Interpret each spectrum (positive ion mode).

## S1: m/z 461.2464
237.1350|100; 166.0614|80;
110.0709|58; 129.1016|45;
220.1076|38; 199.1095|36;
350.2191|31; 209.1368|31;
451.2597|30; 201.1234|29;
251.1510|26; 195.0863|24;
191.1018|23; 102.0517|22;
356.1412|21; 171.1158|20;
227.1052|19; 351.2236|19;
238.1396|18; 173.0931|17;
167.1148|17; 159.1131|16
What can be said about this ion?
Small ions: 171.1158 C13H15+. Observed at 182 s.

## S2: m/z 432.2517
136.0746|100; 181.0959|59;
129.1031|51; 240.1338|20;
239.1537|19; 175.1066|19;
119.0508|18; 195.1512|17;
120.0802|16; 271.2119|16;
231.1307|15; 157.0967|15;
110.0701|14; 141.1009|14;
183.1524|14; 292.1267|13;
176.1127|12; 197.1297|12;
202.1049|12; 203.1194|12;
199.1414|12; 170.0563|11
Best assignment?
Small ions: 120.0802 C8H10N+. Commonly read as 120.0802 (phenylalanine immonium), though other structures fit. Observed at 182 s.

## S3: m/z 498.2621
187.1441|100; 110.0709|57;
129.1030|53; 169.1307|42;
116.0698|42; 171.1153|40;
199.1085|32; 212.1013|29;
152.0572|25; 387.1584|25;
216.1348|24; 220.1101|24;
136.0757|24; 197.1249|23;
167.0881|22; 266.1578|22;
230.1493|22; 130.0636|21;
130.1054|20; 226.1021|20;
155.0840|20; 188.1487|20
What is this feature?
Small ions: 136.0757 C8H10NO+, 116.0698 C5H10NO2+. Commonly read as 136.0757 (tyrosine immonium), though other structures fit. Observed at 187 s.

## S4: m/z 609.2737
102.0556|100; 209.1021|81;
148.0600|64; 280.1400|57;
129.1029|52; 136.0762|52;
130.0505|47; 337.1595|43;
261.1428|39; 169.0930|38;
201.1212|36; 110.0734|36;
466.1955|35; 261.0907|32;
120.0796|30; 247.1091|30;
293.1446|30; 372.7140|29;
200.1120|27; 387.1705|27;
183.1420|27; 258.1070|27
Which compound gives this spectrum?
Small ions: 136.0762 C8H10NO+, 102.0556 C4H8NO2+. Commonly read as 136.0762 (tyrosine immonium), though other structures fit. Observed at 193 s.

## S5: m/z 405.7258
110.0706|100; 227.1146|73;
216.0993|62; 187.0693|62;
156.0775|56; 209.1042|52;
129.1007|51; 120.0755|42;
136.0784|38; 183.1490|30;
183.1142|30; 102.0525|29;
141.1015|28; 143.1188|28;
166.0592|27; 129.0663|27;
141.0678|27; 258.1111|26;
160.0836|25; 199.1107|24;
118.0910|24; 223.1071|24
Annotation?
Small ions: 110.0706 C5H8N3+. Commonly read as 110.0706 (histidine immonium), though other structures fit. Observed at 194 s.

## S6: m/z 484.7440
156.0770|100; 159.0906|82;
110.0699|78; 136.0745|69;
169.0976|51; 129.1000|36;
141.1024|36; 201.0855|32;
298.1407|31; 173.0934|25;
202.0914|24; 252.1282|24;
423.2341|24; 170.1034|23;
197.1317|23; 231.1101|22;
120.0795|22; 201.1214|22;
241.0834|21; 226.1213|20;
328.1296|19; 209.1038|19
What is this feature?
Small ions: 159.0906 C10H11N2+, 141.1024 C7H13N2O+. Commonly read as 159.0906 (tryptophan immonium), though other structures fit. Observed at 194 s.

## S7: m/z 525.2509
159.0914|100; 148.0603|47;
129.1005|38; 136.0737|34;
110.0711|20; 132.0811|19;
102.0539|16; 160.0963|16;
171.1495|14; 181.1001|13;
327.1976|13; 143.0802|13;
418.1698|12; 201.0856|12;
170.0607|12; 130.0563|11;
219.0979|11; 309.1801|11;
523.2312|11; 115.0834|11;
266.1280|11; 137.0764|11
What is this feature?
Small ions: 171.1495 C9H19N2O+, 132.0811 C9H10N+, 102.0539 C4H8NO2+. Candidate ion formulas, none certain: C19H37N6O11+, score 0.10. Observed at 195 s.

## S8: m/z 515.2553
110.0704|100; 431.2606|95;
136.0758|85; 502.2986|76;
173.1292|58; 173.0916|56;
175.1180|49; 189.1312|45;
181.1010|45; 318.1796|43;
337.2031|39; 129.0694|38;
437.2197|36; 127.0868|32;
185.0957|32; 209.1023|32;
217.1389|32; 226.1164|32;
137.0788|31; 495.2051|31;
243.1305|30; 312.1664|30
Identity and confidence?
Small ions: 136.0758 C8H10NO+, 129.0694 C10H9+, 127.0868 C6H11N2O+, 110.0704 C5H8N3+. Commonly read as 136.0758 (tyrosine immonium), 110.0704 (histidine immonium), though other structures fit. Observed at 200 s.

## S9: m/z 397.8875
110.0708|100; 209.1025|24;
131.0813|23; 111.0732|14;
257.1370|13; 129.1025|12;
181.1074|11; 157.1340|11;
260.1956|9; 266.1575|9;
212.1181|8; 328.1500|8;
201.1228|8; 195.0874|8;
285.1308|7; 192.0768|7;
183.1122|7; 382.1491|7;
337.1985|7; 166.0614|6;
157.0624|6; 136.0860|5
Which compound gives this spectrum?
Small ions: 157.1340 C8H17N2O+, 129.1025 C6H13N2O+. Observed at 201 s.

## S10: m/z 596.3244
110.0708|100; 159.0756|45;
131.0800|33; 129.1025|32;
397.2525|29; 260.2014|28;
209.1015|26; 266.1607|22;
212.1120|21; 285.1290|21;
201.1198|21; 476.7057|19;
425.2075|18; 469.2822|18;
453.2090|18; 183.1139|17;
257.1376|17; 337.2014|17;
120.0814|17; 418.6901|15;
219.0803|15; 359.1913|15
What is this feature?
Small ions: 159.0756 C6H11N2O3+, 129.1025 C6H13N2O+, 120.0814 C8H10N+. Commonly read as 120.0814 (phenylalanine immonium), though other structures fit. Observed at 201 s.

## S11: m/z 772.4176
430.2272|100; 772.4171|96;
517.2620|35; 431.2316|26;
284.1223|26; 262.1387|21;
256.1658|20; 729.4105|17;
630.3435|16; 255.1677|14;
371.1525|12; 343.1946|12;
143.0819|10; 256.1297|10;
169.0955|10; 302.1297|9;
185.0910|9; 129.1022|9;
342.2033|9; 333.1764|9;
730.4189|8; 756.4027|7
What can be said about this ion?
Best ion formula, uncertain: C33H58N9O12+. Observed at 205 s.
Annotated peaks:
- 772.4171: C33H58N9O12+ precursor
- 729.4105: C32H57N8O11+
- 256.1658: C12H22N3O3+
- 255.1677: C9H19N8O+
- 185.0910: C8H13N2O3+
- 143.0819: C6H11N2O2+
- 129.1022: C6H13N2O+
Candidates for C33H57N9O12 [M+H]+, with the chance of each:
- CC(C)CC(NC(=O)C(NC(N)=O)C(C)C)C(=O)NC(CO)C(=O)N1CCCC1C(=O)NC(C)C(=O)NC(CC(=O)O)C(=O)NC(CCCCN)C(=O)O: 0.15
- none of these: 0.85

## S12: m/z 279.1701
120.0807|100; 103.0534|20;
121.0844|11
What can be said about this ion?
[M+H]+ of C15H22N2O3; a weak lead is 2-[[(2S)-2-amino-3-phenylpropanoyl]amino]hexanoic acid, CCCCC(NC(=O)C(N)Cc1ccccc1)C(=O)O or something close to it. Class: Carboxylic acids and derivatives. Observed at 205 s.
Annotated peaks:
- 120.0807: C8H10N+
- 103.0534: C8H7+

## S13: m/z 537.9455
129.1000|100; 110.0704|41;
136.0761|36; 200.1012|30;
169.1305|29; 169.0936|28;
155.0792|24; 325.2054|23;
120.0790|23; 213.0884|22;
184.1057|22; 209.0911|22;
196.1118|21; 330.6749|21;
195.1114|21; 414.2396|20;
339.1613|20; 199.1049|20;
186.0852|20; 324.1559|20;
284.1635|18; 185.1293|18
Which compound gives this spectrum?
Small ions: 136.0761 C8H10NO+, 110.0704 C5H8N3+. Commonly read as 136.0761 (tyrosine immonium), 110.0704 (histidine immonium), though other structures fit. Observed at 208 s.

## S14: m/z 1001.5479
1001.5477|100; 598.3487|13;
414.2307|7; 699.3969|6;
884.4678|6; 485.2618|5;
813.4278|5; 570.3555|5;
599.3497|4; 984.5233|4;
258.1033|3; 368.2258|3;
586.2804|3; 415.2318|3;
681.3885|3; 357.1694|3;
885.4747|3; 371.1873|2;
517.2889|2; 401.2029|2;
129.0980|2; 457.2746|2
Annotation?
Losses from the precursor: NH3 to 984.5233. Observed at 212 s.

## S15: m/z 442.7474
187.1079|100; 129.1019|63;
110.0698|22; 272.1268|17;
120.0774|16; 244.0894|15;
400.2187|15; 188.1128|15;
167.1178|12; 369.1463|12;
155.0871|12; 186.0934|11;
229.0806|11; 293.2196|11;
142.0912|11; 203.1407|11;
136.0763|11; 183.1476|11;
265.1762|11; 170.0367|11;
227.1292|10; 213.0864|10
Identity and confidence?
Small ions: 167.1178 C9H15N2O+, 136.0763 C8H10NO+. Observed at 214 s.

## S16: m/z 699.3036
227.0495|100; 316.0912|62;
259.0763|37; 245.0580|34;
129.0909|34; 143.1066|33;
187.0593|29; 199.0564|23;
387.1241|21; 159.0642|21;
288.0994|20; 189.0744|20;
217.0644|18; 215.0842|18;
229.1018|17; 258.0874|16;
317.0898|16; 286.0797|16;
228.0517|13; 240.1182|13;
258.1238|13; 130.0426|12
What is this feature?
Small ions: 143.1066 C8H15O2+, 129.0909 C7H13O2+. Observed at 217 s.

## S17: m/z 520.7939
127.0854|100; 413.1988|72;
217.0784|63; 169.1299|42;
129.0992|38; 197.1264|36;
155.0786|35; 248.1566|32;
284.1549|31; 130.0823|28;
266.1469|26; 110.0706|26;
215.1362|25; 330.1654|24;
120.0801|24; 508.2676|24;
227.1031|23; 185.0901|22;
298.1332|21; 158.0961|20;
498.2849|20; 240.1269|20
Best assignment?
Small ions: 158.0961 C11H12N+, 120.0801 C8H10N+, 110.0706 C5H8N3+. Commonly read as 120.0801 (phenylalanine immonium), 110.0706 (histidine immonium), though other structures fit. Observed at 225 s.

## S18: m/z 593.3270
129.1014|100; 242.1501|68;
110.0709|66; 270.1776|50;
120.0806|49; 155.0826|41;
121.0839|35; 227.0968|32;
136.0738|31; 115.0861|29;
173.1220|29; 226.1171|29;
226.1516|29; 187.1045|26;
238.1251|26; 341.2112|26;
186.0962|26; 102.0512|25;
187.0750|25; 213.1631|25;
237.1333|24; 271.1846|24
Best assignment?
Small ions: 120.0806 C8H10N+, 115.0861 C5H11N2O+. Commonly read as 120.0806 (phenylalanine immonium), though other structures fit. Observed at 230 s.

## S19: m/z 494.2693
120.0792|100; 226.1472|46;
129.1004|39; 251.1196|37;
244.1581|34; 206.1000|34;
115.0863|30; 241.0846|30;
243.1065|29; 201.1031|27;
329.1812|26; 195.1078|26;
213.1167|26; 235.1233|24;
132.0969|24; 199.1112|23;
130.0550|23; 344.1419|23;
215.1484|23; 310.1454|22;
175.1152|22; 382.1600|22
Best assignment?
Small ions: 115.0863 C5H11N2O+. Observed at 233 s.

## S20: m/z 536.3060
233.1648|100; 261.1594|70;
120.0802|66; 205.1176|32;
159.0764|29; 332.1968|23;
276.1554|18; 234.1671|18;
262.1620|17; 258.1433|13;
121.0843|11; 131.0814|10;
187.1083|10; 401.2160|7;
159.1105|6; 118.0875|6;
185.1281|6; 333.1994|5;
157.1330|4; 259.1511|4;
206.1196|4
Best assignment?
Ion C26H42N5O7+, likely [M+H]+ of C26H41N5O7; structure open. Observed at 236 s.
Annotated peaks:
- 401.2160: C21H29N4O4+
- 332.1968: C18H26N3O3+
- 276.1554: C11H22N3O5+
- 261.1594: C15H21N2O2+
- 258.1433: C11H20N3O4+
- 233.1648: C14H21N2O+
- 205.1176: C8H17N2O4+
- 187.1083: C8H15N2O3+
- 185.1281: C9H17N2O2+
- 159.0764: C6H11N2O3+
- 157.1330: C8H17N2O+
- 131.0814: C5H11N2O2+
- 120.0802: C8H10N+

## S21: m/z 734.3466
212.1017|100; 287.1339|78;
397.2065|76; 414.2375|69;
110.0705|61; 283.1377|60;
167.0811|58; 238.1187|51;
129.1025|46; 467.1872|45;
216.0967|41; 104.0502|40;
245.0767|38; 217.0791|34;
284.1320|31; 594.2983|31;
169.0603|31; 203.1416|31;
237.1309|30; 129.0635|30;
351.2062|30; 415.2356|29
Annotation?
Small ions: 129.1025 C6H13N2O+, 110.0705 C5H8N3+, 104.0502 C7H6N+. Commonly read as 110.0705 (histidine immonium), though other structures fit. Observed at 241 s.

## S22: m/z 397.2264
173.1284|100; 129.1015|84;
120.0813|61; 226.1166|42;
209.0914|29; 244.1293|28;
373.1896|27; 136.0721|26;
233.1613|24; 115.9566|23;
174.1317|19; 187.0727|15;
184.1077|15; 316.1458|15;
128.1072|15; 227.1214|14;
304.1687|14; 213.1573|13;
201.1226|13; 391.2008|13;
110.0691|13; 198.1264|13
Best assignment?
Small ions: 128.1072 C7H14NO+, 120.0813 C8H10N+. Commonly read as 120.0813 (phenylalanine immonium), though other structures fit. Observed at 241 s.

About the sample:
Source: Homo sapiens
Acquired on: maXis
Sample: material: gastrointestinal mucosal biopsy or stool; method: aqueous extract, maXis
Dataset: Human dataset
MassIVE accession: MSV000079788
